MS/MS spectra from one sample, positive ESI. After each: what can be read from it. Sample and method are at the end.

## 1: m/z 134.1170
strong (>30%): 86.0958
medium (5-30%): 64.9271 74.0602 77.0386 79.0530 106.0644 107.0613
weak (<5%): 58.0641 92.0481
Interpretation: Likely formula C6H15NO2 ([M+H]+, ion C6H16NO2+). A better scan would help confirm this. Elutes at 85.8 min.

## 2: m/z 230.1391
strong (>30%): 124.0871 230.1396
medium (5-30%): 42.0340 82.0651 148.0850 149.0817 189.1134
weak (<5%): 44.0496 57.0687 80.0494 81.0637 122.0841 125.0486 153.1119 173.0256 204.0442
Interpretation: Ion formula probably C12H16N5+. Elutes at 86.2 min.

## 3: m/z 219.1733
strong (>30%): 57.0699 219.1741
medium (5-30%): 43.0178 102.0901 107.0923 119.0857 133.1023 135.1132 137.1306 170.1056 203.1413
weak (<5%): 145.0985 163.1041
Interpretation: Ion formula probably C15H23O+. This spectrum alone may not be enough to confirm it. Elutes at 85.8 min.
Possible structures for C15H22O [M+H]+ (probability): 13% C=C1C=C(C(C)(C)C)C(=O)C(C(C)(C)C)=C1; 4% 3,5-Di-tert-butylbenzaldehyde, CC(C)(C)c1cc(C=O)cc(C(C)(C)C)c1; 83% other

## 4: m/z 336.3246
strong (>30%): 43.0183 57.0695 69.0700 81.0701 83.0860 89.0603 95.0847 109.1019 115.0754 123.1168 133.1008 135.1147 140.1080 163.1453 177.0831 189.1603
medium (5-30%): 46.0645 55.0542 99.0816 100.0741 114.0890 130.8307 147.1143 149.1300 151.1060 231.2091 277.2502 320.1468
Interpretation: Losses from the precursor: C3H9N to 277.2502. Composition C22H42NO+; not identified further. Elutes at 85.5 min.

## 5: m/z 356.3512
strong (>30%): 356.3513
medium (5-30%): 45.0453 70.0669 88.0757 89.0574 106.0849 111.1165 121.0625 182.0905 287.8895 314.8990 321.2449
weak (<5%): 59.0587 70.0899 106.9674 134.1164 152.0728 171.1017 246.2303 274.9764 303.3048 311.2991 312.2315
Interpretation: Ion formula probably C22H46NO2+. Elutes at 85.8 min.

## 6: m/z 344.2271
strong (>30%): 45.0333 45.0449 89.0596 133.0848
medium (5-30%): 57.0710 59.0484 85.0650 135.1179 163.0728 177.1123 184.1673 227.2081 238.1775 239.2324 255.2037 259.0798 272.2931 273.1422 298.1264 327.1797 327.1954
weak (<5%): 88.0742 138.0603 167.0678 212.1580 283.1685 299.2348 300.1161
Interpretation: Ion formula probably C14H34NO8+. This spectrum alone may not be enough to confirm it. Elutes at 85.3 min.
Possible structures for C14H30O8 [M+NH4]+ (probability): 53% heptaethylene glycol, OCCOCCOCCOCCOCCOCCOCCO; 47% other

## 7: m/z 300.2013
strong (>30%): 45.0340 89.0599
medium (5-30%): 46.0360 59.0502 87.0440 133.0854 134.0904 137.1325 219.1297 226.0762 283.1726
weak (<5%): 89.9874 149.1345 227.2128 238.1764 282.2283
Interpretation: Likely Hexaethylene glycol, OCCOCCOCCOCCOCCOCCO (C12H26O7, [M+NH4]+). Elutes at 85.6 min.
Possible structures for C12H26O7 [M+NH4]+ (probability): 88% Hexaethylene glycol, OCCOCCOCCOCCOCCOCCO; 12% other

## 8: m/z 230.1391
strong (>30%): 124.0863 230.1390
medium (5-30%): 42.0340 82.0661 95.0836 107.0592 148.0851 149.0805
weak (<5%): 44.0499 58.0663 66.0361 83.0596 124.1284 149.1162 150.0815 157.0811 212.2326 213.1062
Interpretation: Ion formula probably C12H16N5+. This spectrum alone may not be enough to confirm it. Elutes at 86.7 min.

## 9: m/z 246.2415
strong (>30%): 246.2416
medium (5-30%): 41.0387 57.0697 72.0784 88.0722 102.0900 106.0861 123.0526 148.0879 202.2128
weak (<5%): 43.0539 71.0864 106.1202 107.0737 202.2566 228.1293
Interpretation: Ion formula probably C14H32NO2+. This spectrum alone may not be enough to confirm it. Elutes at 86.1 min.

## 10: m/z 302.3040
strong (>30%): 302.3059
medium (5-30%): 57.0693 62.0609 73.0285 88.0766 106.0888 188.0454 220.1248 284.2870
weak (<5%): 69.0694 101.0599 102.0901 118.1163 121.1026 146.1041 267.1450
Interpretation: Composition C18H40NO2+; not identified further. Elutes at 85.9 min.

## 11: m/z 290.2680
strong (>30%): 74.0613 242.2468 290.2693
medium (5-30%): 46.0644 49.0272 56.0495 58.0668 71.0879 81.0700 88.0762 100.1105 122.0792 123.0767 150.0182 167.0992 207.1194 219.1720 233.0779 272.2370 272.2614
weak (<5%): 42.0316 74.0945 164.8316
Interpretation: Likely formula C16H35NO3 ([M+H]+, ion C16H36NO3+). Elutes at 86.8 min.
Possible structures for C16H32O3 [M+NH4]+ (probability): 9% 16-hydroxypalmitic acid, O=C(O)CCCCCCCCCCCCCCCO; 3% hydroxyhexadecanoate, CCCCCCCCCCCCCCC(O)C(=O)O; 88% other

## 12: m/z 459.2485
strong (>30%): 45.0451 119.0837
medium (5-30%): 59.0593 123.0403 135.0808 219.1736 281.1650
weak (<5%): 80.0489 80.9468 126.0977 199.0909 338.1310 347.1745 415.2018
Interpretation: By mass alone: 135.0808 C9H11O+, 59.0593 C2H7N2+. Elutes at 85.5 min.

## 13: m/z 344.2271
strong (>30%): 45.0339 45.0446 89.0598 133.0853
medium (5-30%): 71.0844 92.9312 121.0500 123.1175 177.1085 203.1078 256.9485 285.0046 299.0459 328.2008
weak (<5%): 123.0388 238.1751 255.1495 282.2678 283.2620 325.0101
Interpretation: By mass alone: 123.1175 C9H15+, 89.0598 C4H9O2+, 45.0339 C2H5O+. Elutes at 86.3 min.

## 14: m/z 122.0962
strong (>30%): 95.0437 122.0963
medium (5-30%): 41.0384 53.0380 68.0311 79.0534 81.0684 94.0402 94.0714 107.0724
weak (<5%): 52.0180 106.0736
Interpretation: Likely formula C8H11N ([M+H]+, ion C8H12N+). Elutes at 85.9 min.

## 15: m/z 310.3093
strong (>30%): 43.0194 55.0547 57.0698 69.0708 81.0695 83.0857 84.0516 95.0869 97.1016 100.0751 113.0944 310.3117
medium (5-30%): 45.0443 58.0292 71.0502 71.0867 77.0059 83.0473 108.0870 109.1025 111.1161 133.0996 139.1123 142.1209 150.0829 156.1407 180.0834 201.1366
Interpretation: Ion formula probably C20H40NO+. Elutes at 86.5 min.

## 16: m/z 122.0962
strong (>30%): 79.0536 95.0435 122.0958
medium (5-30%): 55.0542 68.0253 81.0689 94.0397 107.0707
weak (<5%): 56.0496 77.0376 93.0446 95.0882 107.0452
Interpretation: Composition C8H12N+; not identified further. Elutes at 86.7 min.

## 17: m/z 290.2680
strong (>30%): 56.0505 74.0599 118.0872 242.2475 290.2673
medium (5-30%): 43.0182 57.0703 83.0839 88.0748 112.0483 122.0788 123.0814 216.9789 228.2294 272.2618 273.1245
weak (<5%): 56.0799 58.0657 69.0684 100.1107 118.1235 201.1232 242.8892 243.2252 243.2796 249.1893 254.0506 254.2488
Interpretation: Composition C16H36NO3+; not identified further. A better scan would help confirm this. Elutes at 85.6 min.

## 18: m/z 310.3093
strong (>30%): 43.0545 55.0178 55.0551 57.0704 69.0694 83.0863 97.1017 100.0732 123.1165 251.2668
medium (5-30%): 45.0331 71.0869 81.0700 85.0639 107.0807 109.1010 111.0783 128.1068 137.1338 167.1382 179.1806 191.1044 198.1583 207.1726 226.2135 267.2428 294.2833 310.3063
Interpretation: Tentatively the lipid FA 20:1 amide (C20H39NO, [M+H]+). Elutes at 85.4 min.

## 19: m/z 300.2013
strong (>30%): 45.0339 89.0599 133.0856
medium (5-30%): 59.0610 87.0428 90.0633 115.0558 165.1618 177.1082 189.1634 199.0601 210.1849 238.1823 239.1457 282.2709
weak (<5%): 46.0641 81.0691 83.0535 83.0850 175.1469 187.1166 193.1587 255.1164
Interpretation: Likely Hexaethylene glycol, OCCOCCOCCOCCOCCOCCO (C12H26O7, [M+NH4]+). Elutes at 86.9 min.
Possible structures for C12H26O7 [M+NH4]+ (probability): 86% Hexaethylene glycol, OCCOCCOCCOCCOCCOCCO; 14% other

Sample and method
Sample origin: Homo sapiens
Mass spectrometer: 6545 Q-TOF LC/MS
Title: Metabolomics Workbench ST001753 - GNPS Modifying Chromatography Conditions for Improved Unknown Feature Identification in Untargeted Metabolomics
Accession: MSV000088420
